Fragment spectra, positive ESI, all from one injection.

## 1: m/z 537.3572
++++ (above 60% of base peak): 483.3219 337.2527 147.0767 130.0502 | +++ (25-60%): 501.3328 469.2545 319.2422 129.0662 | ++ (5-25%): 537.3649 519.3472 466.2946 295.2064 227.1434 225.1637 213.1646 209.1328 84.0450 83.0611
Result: Precursor loses H2O to 519.3472. Fragments with one fitting formula: 147.0767 C5H11N2O3+, 130.0502 C5H8NO3+, 129.0662 C5H9N2O2+, 84.0450 C4H6NO+, 83.0611 C4H7N2+. Retention 386 s.

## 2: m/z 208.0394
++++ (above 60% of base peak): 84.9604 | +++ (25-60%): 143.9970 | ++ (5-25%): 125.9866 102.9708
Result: Probably not a sample metabolite as such: calcium adduct ion, CaC7H10N3O2+. Retention 390 s.

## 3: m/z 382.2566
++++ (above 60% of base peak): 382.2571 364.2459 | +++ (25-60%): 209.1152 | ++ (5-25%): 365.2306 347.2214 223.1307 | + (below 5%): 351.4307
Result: Best ion formula, uncertain: C19H37NNaO5+. Retention 392 s.
Peak formulas, by exact mass: 209.1152 = C10H18NaO3+ | 223.1307 = C11H20NaO3+ | 364.2459 = C19H35NNaO4+ | 365.2306 = C19H34NaO5+ | 382.2571 = C19H37NNaO5+ precursor

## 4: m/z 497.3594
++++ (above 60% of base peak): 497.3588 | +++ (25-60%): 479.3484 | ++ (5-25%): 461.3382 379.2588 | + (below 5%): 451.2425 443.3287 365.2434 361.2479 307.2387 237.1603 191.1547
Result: Best ion formula, uncertain: C27H49N2O6+. A better scan would help confirm this. Retention 393 s.
Peak formulas, by exact mass: 191.1547 = C12H19N2+ | 237.1603 = C13H21N2O2+ | 307.2387 = C18H31N2O2+ | 365.2434 = C20H33N2O4+ | 379.2588 = C21H35N2O4+ | 443.3287 = C27H43N2O3+ | 461.3382 = C27H45N2O4+ | 479.3484 = C27H47N2O5+ | 497.3588 = C27H49N2O6+ precursor

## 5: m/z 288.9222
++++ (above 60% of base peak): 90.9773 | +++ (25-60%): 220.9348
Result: Reads as inorganic or metal-containing ion. A better scan would help confirm this. Retention 403 s.

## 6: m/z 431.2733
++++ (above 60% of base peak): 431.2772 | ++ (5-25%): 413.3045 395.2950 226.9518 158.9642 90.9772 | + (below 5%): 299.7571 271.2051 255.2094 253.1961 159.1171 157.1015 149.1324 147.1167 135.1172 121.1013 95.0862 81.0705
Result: Fragments with one fitting formula: 159.1171 C12H15+, 157.1015 C12H13+, 149.1324 C11H17+, 147.1167 C11H15+, 135.1172 C10H15+, 121.1013 C9H13+, 95.0862 C7H11+, 81.0705 C6H9+. Retention 413 s.

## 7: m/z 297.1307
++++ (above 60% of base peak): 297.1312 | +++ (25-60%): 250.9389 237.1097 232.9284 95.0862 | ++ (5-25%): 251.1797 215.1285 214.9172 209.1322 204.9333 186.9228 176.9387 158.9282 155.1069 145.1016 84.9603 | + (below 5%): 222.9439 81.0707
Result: Ion C13H22NaO6+, likely [M+Na]+ of C13H22O6; structure open. Retention 414 s.

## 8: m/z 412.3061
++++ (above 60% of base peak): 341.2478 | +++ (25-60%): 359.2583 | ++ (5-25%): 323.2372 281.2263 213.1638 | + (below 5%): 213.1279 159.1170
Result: [M+NH4]+ of C23H38O5; best candidate, uncertain: Norcholic acid, CC(CC(=O)O)C1CCC2C3C(O)CC4CC(O)CCC4(C)C3CC(O)C12C. Class: Steroids and steroid derivatives. Retention 414 s.
Peak formulas, by exact mass: 159.1170 = C12H15+ | 213.1279 = C15H17O+ | 213.1638 = C16H21+ | 281.2263 = C21H29+ | 323.2372 = C23H31O+ | 341.2478 = C23H33O2+ | 359.2583 = C23H35O3+
Ranked candidates for C23H38O5 [M+NH4]+: Norcholic acid, CC(CC(=O)O)C1CCC2C3C(O)CC4CC(O)CCC4(C)C3CC(O)C12C (0.53) | CC(CCC(=O)O)C1CCC2C1C(O)CC1C2C(O)CC2CC(O)CCC21C (0.08) | CC(CCC(=O)O)C1CCC2C3C(O)CC4CC(O)CCC4C3CC(O)C12C (0.05) | Noravicholic acid, CC(CC(=O)O)C1C(O)CC2C3C(O)CC4CC(O)CCC4(C)C3CCC21C (0.04) | CC(CCC(=O)O)C1C(O)CC2C1CCC1C2C(O)CC2CC(O)CCC21C (0.04) | none of these (0.26)

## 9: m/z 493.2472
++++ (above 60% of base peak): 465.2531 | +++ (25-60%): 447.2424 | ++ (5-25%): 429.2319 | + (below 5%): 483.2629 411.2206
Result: Tentative formulas, best first: C23H41O9S+ 0.32; C32H33N2O3+ 0.13; C26H38ClN2O5+ 0.08. Precursor loses CO to 465.2531, CH2O2 to 447.2424, CH2O2 + H2O to 429.2319. Retention 415 s.

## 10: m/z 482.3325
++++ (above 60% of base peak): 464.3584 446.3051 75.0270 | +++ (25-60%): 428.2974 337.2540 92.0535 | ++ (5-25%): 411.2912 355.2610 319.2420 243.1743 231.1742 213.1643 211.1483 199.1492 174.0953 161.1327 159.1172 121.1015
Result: Fragments with one fitting formula: 161.1327 C12H17+, 159.1172 C12H15+, 121.1015 C9H13+. Retention 417 s.

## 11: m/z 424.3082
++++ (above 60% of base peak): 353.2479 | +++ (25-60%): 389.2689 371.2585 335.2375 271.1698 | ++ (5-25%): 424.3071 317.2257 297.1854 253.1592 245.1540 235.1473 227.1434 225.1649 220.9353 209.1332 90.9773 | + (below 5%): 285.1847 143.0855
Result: [M+NH4]+ of C24H38O5; best candidate, uncertain: 7-Ketodeoxycholic acid, CC(CCC(=O)O)C1CCC2C3C(=O)CC4CC(O)CCC4(C)C3CC(O)C12C. Class: Steroids and steroid derivatives. Retention 421 s.
Peak formulas, by exact mass: 143.0855 = C11H11+ | 209.1332 = C16H17+ | 225.1649 = C17H21+ | 227.1434 = C16H19O+ | 335.2375 = C24H31O+ | 353.2479 = C24H33O2+ | 371.2585 = C24H35O3+ | 389.2689 = C24H37O4+ | 424.3071 = C24H42NO5+ precursor
Ranked candidates for C24H38O5 [M+NH4]+: 7-Ketodeoxycholic acid, CC(CCC(=O)O)C1CCC2C3C(=O)CC4CC(O)CCC4(C)C3CC(O)C12C (0.65) | none of these (0.35)

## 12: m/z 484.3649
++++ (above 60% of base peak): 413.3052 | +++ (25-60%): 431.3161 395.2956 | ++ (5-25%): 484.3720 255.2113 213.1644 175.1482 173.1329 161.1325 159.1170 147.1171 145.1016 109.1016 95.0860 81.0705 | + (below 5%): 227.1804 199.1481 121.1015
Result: Ion C27H50NO6+, likely [M+NH4]+ of C27H46O6; structure open. Class: Steroids and steroid derivatives. Retention 422 s.
Peak formulas, by exact mass: 81.0705 = C6H9+ | 95.0860 = C7H11+ | 109.1016 = C8H13+ | 121.1015 = C9H13+ | 145.1016 = C11H13+ | 147.1171 = C11H15+ | 159.1170 = C12H15+ | 161.1325 = C12H17+ | 173.1329 = C13H17+ | 175.1482 = C13H19+ | 199.1481 = C15H19+ | 213.1644 = C16H21+ | 227.1804 = C17H23+ | 255.2113 = C19H27+ | 395.2956 = C27H39O2+ | 413.3052 = C27H41O3+ | 431.3161 = C27H43O4+
Ranked candidates for C27H46O6 [M+NH4]+: CC(CCC(O)C(C)C(=O)O)C1CCC2C3C(O)CC4CC(O)CCC4(C)C3CC(O)C12C (0.16) | CC(CCCC(CO)C(=O)O)C1CCC2C3C(O)CC4CC(O)CCC4(C)C3CC(O)C12C (0.15) | CC(CC(O)CC(C)C1CCC2C3C(O)CC4CC(O)CCC4(C)C3CC(O)C12C)C(=O)O (0.09) | CC(CCCC(C)C1CCC2C3C(O)C(O)C4CC(O)CCC4(C)C3CC(O)C12C)C(=O)O (0.04) | CC(CCC(O)C(C)C1CCC2C3C(O)CC4CC(O)CCC4(C)C3CC(O)C12C)C(=O)O (0.03) | none of these (0.53)

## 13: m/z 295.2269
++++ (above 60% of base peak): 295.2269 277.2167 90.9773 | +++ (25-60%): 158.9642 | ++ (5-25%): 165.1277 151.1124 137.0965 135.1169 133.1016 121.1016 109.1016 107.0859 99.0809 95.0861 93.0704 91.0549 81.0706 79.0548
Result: The ion is C18H31O3+. Retention 424 s.
Peak formulas, by exact mass: 79.0548 = C6H7+ | 81.0706 = C6H9+ | 91.0549 = C7H7+ | 93.0704 = C7H9+ | 95.0861 = C7H11+ | 99.0809 = C6H11O+ | 107.0859 = C8H11+ | 109.1016 = C8H13+ | 121.1016 = C9H13+ | 133.1016 = C10H13+ | 135.1169 = C10H15+ | 137.0965 = C9H13O+ | 151.1124 = C10H15O+ | 165.1277 = C11H17O+ | 277.2167 = C18H29O2+ | 295.2269 = C18H31O3+ precursor

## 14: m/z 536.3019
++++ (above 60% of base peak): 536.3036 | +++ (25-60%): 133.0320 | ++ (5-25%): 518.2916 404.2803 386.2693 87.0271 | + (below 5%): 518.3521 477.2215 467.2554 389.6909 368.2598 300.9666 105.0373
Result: Tentative formulas, best first: C27H47NNaO6S+ 0.82. The first would be C27H47NO6S as [M+Na]+. If C27H47NNaO6S+: main product ions: 518.2916 C27H45NNaO5S+, 404.2803 C24H38NO4+, 386.2693 C24H36NO3+, 133.0320 C5H9O2S+, 105.0373 C4H9OS+, 87.0271 C4H7S+. Precursor loses H2O to 518.2916. Retention 435 s.

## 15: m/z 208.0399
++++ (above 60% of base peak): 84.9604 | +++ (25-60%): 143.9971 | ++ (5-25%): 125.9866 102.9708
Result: Probably not a sample metabolite as such: calcium adduct ion, CaC7H10N3O2+. Retention 446 s.

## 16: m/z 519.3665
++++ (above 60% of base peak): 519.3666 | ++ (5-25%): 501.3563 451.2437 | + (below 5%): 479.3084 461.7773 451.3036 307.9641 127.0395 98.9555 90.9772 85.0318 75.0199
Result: Precursor loses H2O to 501.3563, C5H8 to 451.3036. Fragments with one fitting formula: 127.0395 C6H7O3+. Retention 451 s.

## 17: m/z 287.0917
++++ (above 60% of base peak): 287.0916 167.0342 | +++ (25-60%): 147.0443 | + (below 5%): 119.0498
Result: [M+H]+ of C16H14O5, probably Sakuranetin, COc1cc(O)c2c(c1)OC(c1ccc(O)cc1)CC2=O. Class: Flavonoids. Retention 463 s.
Peak formulas, by exact mass: 119.0498 = C8H7O+ | 147.0443 = C9H7O2+ | 167.0342 = C8H7O4+ | 287.0916 = C16H15O5+ precursor
Ranked candidates for C16H14O5 [M+H]+: Sakuranetin, COc1cc(O)c2c(c1)OC(c1ccc(O)cc1)CC2=O (0.74) | none of these (0.26)

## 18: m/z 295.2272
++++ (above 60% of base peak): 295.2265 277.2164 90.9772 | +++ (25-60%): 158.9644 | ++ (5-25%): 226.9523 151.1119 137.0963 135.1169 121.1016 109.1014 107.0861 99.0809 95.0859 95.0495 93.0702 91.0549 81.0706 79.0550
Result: The ion is C18H31O3+. Retention 469 s.
Peak formulas, by exact mass: 79.0550 = C6H7+ | 81.0706 = C6H9+ | 91.0549 = C7H7+ | 93.0702 = C7H9+ | 95.0495 = C6H7O+ | 95.0859 = C7H11+ | 99.0809 = C6H11O+ | 107.0861 = C8H11+ | 109.1014 = C8H13+ | 121.1016 = C9H13+ | 135.1169 = C10H15+ | 137.0963 = C9H13O+ | 151.1119 = C10H15O+ | 277.2164 = C18H29O2+ | 295.2265 = C18H31O3+ precursor

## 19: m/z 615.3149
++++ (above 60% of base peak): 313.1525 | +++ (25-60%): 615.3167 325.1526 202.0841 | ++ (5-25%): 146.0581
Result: [M+Na]+ of C33H44N4O6, probably Urobilinogen, CCC1=C(C)C(Cc2[nH]c(Cc3[nH]c(CC4NC(=O)C(C)=C4CC)c(C)c3CCC(=O)O)c(CCC(=O)O)c2C)NC1=O. Class: Tetrapyrroles and derivatives. Retention 471 s.
Peak formulas, by exact mass: 146.0581 = C7H9NNaO+ | 202.0841 = C10H13NNaO2+ | 615.3167 = C33H44N4NaO6+ precursor
Ranked candidates for C33H44N4O6 [M+Na]+: Urobilinogen, CCC1=C(C)C(Cc2[nH]c(Cc3[nH]c(CC4NC(=O)C(C)=C4CC)c(C)c3CCC(=O)O)c(CCC(=O)O)c2C)NC1=O (0.74) | CCC1=C(C)C(Cc2[nH]c(Cc3[nH]c(CC4NC(=O)C(CC)=C4C)c(C)c3CCC(=O)O)c(CCC(=O)O)c2C)NC1=O (0.08) | none of these (0.18)

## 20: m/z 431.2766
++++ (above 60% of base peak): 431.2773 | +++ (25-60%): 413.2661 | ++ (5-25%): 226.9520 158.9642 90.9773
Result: Tentatively cholic acid, CC(CCC(=O)O)C1CCC2C3C(O)CC4CC(O)CCC4(C)C3CC(O)C12C or a related isomer (C24H40O5, [M+Na]+). Retention 472 s.

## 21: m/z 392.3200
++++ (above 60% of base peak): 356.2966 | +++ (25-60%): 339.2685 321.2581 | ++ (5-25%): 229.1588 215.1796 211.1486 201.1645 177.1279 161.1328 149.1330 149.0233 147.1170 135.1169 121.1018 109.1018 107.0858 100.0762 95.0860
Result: Fragments with one fitting formula: 161.1328 C12H17+, 149.1330 C11H17+, 147.1170 C11H15+, 135.1169 C10H15+, 121.1018 C9H13+, 109.1018 C8H13+, 107.0858 C8H11+, 100.0762 C5H10NO+, 95.0860 C7H11+. Retention 477 s.

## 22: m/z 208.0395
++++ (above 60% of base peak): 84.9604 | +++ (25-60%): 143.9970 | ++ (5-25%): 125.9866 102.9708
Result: Probably not a sample metabolite as such: calcium adduct ion, CaC7H10N3O2+. Retention 481 s.

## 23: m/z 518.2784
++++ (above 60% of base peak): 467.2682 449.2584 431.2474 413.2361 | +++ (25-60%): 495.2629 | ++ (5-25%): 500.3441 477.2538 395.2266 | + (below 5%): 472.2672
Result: Tentative formulas, best first: C25H44NO8S+ 0.55. If C25H44NO8S+: peaks explained: 477.2538 C23H41O8S+, 449.2584 C22H41O7S+, 431.2474 C22H39O6S+, 413.2361 C22H37O5S+, 395.2266 C22H35O4S+. Retention 496 s.

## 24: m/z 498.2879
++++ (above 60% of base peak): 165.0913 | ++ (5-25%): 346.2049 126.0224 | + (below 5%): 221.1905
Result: Ion C26H44NO6S+, likely [M+H]+ of C26H43NO6S; structure open. Class: Prenol lipids. Retention 507 s.
Peak formulas, by exact mass: 126.0224 = C2H8NO3S+ | 165.0913 = C10H13O2+ | 221.1905 = C15H25O+ | 346.2049 = C17H32NO4S+
Ranked candidates for C26H43NO6S [M+H]+: Cc1c(C)c2c(c(C)c1O)CCC(C)(CCCC(C)CCCC(C)C(=O)NCCS(=O)(=O)O)O2 (in silico) (0.16) | none of these (0.84)

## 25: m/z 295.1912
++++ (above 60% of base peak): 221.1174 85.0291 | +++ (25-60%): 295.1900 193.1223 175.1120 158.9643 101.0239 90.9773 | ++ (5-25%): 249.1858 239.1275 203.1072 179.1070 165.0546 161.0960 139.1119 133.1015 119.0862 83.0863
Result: Ion C17H27O4+, likely [M+H]+ of C17H26O4; structure open. Retention 511 s.
Peak formulas, by exact mass: 83.0863 = C6H11+ | 85.0291 = C4H5O2+ | 101.0239 = C4H5O3+ | 119.0862 = C9H11+ | 133.1015 = C10H13+ | 139.1119 = C9H15O+ | 161.0960 = C11H13O+ | 165.0546 = C9H9O3+ | 175.1120 = C12H15O+ | 179.1070 = C11H15O2+ | 193.1223 = C12H17O2+ | 221.1174 = C13H17O3+ | 239.1275 = C13H19O4+ | 249.1858 = C16H25O2+ | 295.1900 = C17H27O4+ precursor

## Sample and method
Species: Mus musculus
Acquired on: Q Exactive
Study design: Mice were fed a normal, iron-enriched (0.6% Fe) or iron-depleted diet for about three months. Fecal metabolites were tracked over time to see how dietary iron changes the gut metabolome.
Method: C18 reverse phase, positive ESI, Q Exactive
Treatment: iron-enriched diet (0.6% Fe)
Material: feces
Health: healthy
Extract: methanol-water (4:1)
Time: day 82
Dataset: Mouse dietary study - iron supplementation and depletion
